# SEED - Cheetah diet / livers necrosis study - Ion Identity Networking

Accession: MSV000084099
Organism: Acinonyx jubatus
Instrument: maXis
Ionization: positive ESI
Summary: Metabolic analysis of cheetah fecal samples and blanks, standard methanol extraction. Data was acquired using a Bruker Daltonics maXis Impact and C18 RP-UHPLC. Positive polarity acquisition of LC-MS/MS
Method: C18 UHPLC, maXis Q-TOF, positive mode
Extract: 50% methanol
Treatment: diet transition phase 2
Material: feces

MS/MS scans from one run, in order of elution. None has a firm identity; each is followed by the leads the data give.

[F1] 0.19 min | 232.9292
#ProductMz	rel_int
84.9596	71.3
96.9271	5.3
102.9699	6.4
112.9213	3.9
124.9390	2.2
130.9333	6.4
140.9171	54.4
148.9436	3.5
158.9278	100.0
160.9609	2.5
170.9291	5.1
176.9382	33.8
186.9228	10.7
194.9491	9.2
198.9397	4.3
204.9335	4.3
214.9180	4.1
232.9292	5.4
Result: Reads as inorganic or metal-containing ion. Estimated probability 0.80.

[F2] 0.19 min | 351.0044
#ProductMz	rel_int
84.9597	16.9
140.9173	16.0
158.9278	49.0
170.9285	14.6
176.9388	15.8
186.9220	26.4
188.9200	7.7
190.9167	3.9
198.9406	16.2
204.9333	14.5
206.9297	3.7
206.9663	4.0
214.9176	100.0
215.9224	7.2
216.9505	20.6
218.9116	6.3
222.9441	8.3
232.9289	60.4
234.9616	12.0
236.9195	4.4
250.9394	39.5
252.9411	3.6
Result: Reads as inorganic or metal-containing ion. Estimated probability 0.80.

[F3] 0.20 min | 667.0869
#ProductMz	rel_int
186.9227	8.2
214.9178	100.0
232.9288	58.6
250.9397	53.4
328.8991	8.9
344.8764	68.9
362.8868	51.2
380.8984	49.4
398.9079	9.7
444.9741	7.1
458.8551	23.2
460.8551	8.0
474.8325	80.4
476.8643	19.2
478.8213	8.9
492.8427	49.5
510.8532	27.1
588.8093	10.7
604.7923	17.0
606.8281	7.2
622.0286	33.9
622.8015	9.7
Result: Reads as inorganic or metal-containing ion. Estimated probability 0.80.

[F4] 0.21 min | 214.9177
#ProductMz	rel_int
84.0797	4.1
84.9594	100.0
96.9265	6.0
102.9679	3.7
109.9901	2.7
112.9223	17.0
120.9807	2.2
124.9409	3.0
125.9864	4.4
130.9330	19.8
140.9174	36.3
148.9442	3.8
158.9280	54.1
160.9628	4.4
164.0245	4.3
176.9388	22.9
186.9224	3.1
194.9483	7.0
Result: Reads as inorganic or metal-containing ion. Estimated probability 0.80.

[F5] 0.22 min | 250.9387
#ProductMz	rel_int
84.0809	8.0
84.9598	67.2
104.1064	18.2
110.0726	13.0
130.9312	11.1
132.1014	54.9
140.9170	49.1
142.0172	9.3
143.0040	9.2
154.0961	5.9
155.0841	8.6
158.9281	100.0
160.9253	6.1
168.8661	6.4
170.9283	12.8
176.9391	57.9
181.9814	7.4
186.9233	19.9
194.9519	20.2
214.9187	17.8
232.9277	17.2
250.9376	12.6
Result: Reads as inorganic or metal-containing ion. Estimated probability 0.80.

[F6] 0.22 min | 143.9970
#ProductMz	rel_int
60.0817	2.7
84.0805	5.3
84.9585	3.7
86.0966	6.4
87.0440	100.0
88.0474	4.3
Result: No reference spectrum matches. No confident formula.

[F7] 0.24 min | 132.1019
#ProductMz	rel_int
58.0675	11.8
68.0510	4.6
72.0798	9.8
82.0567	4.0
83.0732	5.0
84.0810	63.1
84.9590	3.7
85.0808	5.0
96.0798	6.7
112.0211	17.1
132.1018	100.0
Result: C6H14NO2+; most likely C6H13NO2 as [M+H]+. No structure assigned. A better scan would help confirm this. Estimated probability 0.79.
Fragment ions: 72.0798 = C4H10N+ loss of C2H4O2 | 84.0810 = C5H10N+ loss of CH4O2 | 96.0798 = C6H10N+ loss of 2 H2O | 132.1018 = C6H14NO2+ precursor

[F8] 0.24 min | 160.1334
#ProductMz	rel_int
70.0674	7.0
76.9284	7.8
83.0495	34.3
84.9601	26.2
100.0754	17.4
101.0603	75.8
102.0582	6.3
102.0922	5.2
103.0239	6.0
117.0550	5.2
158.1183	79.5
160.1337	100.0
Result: Composition C8H18NO2+; not identified further. Estimated probability 1.00.
Fragment ions: 83.0495 = C5H7O+ loss of C3H11NO | 100.0754 = C5H10NO+ loss of C3H8O | 101.0603 = C5H9O2+ loss of C3H9N | 102.0922 = C5H12NO+ loss of C3H6O | 160.1337 = C8H18NO2+ precursor

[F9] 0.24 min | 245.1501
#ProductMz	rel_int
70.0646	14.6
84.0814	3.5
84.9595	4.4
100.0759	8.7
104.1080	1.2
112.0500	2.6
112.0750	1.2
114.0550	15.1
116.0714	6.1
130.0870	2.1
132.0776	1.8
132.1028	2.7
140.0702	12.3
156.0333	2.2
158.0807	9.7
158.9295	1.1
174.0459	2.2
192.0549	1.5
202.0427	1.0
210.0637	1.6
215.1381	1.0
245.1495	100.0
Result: C11H21N2O4+; most likely C11H21N2O4 as [M]+. No structure assigned. Estimated probability 0.89.
Ranked candidates for C11H21N2O4 [M]+: C[N+](C)(C)C(CO)C(=O)N1CCCC1C(=O)O (in silico) 18% | other 82%
Fragment ions: 70.0646 = C4H8N+ | 84.0814 = C5H10N+ | 100.0759 = C5H10NO+ | 112.0750 = C6H10NO+ | 114.0550 = C5H8NO2+ | 116.0714 = C5H10NO2+ | 130.0870 = C6H12NO2+ | 132.1028 = C6H14NO2+ | 140.0702 = C7H10NO2+ | 158.0807 = C7H12NO3+ loss of C4H9NO | 215.1381 = C10H19N2O3+ loss of CH2O | 245.1495 = C11H21N2O4+ precursor

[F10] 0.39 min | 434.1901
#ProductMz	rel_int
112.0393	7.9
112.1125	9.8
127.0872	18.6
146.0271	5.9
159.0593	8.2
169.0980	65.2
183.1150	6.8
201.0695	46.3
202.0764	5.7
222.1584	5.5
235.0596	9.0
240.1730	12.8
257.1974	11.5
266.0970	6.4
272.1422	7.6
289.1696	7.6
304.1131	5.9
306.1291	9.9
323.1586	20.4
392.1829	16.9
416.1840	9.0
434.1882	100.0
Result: C17H32N5O4S2+; most likely C17H31N5O4S2 as [M+H]+. No structure assigned. Class: Carboxylic acids and derivatives. Estimated probability 0.84.
Fragment ions: 112.0393 = C5H6NO2+ | 112.1125 = C7H14N+ | 127.0872 = C6H11N2O+ | 146.0271 = C5H8NO2S+ | 159.0593 = C6H11N2OS+ | 169.0980 = C8H13N2O2+ | 202.0764 = C6H12N5OS+ | 235.0596 = C10H9N3O4+• | 257.1974 = C12H25N4O2+ | 272.1422 = C12H22N3O2S+ | 289.1696 = C12H25N4O2S+ | 434.1882 = C17H32N5O4S2+ precursor

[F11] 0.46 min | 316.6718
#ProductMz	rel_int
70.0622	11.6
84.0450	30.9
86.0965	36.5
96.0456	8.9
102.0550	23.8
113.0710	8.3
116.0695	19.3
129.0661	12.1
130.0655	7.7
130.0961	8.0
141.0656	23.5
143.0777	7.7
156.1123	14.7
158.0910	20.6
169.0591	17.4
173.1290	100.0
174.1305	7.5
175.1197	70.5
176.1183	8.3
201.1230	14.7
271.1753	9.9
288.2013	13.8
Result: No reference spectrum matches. No confident formula. Low-mass fragments fit 113.0710 C5H9N2O+, 102.0550 C4H8NO2+, 86.0965 C5H12N+, 84.0450 C4H6NO+.

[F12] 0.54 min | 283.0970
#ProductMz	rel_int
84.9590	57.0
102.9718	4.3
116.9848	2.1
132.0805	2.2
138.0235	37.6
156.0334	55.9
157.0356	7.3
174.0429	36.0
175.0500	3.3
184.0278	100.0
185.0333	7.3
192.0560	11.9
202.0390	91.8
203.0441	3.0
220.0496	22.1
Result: Probably not a sample metabolite as such: calcium adduct ion, CaC11H19N2O4+. Estimated probability 0.78.

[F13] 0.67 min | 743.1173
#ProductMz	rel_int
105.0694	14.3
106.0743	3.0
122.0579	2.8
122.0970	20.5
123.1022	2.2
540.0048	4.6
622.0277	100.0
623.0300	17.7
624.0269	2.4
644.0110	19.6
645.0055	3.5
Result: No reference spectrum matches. No confident formula. Low-mass fragments fit 122.0970 C8H12N+, 105.0694 C8H9+.

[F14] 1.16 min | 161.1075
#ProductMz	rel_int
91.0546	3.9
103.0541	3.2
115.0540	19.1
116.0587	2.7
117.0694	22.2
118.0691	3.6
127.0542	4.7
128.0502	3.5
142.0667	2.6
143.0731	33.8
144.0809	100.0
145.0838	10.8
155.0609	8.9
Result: Likely Tryptamine, NCCc1c[nH]c2ccccc12 (C10H12N2, [M+H]+). Class: Indoles and derivatives. Estimated probability 0.83.
Ranked candidates for C10H12N2 [M+H]+: Tryptamine, NCCc1c[nH]c2ccccc12 83% | other 17%
Fragment ions: 115.0540 = C9H7+ loss of CH6N2 | 117.0694 = C9H9+ loss of CH4N2 | 143.0731 = C10H9N+• | 144.0809 = C10H10N+ loss of NH3

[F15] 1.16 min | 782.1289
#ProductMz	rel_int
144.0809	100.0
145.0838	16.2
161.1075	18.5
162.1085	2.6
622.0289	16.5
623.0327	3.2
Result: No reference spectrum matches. No confident formula. Low-mass fragments fit 161.1075 C10H13N2+, 144.0809 C10H10N+.

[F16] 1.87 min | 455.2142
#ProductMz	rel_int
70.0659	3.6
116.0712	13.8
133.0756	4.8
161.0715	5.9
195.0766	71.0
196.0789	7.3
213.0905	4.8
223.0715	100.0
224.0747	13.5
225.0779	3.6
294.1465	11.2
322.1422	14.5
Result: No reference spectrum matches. Ranked ion formulas (unconfirmed): C20H31N4O8+ (90% of fragment height). Low-mass fragments fit 116.0712 C5H10NO2+.

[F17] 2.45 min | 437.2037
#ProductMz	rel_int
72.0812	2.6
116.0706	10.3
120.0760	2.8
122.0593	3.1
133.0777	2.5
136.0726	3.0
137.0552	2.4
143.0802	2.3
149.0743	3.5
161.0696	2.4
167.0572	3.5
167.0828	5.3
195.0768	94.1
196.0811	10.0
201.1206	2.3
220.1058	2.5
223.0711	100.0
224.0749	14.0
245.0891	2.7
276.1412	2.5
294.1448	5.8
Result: Ion formula probably C20H29N4O7+. Estimated probability 0.58.
Fragment ions: 116.0706 = C5H10NO2+ | 195.0768 = C9H11N2O3+ | 223.0711 = C10H11N2O4+ | 294.1448 = C14H20N3O4+

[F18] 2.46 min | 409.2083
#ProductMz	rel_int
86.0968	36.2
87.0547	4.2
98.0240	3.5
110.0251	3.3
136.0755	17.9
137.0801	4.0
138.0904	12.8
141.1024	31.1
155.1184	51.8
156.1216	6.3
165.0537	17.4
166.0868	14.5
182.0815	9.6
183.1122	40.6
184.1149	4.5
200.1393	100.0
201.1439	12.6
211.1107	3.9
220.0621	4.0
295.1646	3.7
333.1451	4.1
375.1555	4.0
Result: Tentatively Asn-Leu-Tyr, CC(C)CC(NC(=O)C(N)CC(N)=O)C(=O)NC(Cc1ccc(O)cc1)C(=O)O or a related isomer (C19H28N4O6, [M+H]+). Estimated probability 0.52.
Ranked candidates for C19H28N4O6 [M+H]+: Asn-Leu-Tyr, CC(C)CC(NC(=O)C(N)CC(N)=O)C(=O)NC(Cc1ccc(O)cc1)C(=O)O 42% | Asn-Ile-Tyr, CCC(C)C(NC(=O)C(N)CC(N)=O)C(=O)NC(Cc1ccc(O)cc1)C(=O)O 10% | other 48%
Fragment ions: 86.0968 = C5H12N+ | 87.0547 = C3H7N2O+ | 136.0755 = C8H10NO+ | 141.1024 = C7H13N2O+ | 155.1184 = C8H15N2O+ | 165.0537 = C9H9O3+ | 166.0868 = C9H12NO2+ | 182.0815 = C9H12NO3+ | 183.1122 = C9H15N2O2+ | 200.1393 = C9H18N3O2+ | 333.1451 = C17H21N2O5+ loss of C2H8N2O

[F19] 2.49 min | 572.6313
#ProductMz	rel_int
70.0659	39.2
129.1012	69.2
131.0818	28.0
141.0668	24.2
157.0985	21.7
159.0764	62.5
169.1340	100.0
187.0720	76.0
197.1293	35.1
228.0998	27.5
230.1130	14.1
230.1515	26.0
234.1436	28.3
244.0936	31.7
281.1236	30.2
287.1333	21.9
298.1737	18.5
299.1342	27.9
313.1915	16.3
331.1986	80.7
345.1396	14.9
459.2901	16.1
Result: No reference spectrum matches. No confident formula. Low-mass fragments fit 169.1340 C9H17N2O+, 159.0764 C6H11N2O3+, 131.0818 C5H11N2O2+.

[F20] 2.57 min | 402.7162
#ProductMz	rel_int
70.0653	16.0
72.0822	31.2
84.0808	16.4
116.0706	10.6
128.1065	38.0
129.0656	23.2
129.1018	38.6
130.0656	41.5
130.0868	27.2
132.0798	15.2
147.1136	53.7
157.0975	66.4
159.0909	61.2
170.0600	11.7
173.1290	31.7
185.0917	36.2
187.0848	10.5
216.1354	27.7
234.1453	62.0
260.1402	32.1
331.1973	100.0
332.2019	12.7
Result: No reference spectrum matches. No confident formula. Low-mass fragments fit 157.0975 C7H13N2O2+, 130.0868 C6H12NO2+, 130.0656 C9H8N+, 129.0656 C5H9N2O2+, 116.0706 C5H10NO2+, 84.0808 C5H10N+, 70.0653 C4H8N+.

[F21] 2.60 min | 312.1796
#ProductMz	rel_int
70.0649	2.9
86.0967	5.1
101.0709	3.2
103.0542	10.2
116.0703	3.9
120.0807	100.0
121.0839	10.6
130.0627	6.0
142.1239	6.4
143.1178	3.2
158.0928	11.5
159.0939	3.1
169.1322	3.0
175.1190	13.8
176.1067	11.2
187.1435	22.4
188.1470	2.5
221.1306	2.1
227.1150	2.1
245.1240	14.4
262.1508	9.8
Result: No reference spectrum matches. No confident formula. Low-mass fragments fit 120.0807 C8H10N+, 103.0542 C8H7+, 86.0967 C5H12N+.

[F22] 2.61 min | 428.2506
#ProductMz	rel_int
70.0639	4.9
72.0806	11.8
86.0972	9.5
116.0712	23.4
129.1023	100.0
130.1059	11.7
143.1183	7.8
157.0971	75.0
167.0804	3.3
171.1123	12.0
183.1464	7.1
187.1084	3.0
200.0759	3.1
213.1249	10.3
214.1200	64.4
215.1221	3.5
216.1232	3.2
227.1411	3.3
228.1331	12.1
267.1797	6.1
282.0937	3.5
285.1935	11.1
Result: Tentatively CC(C)C(NC(=O)CN)C(=O)NCC(=O)NC(C(=O)N1CCCC1C(=O)O)C(C)C or a related isomer (C19H33N5O6, [M+H]+). Estimated probability 0.60.
Ranked candidates for C19H33N5O6 [M+H]+: CC(C)C(NC(=O)CN)C(=O)NCC(=O)NC(C(=O)N1CCCC1C(=O)O)C(C)C 60% | other 40%
Fragment ions: 72.0806 = C4H10N+ | 86.0972 = C5H12N+ | 116.0712 = C5H10NO2+ | 129.1023 = C6H13N2O+ | 143.1183 = C7H15N2O+ | 157.0971 = C7H13N2O2+ | 171.1123 = C8H15N2O2+ | 267.1797 = C12H27O6+
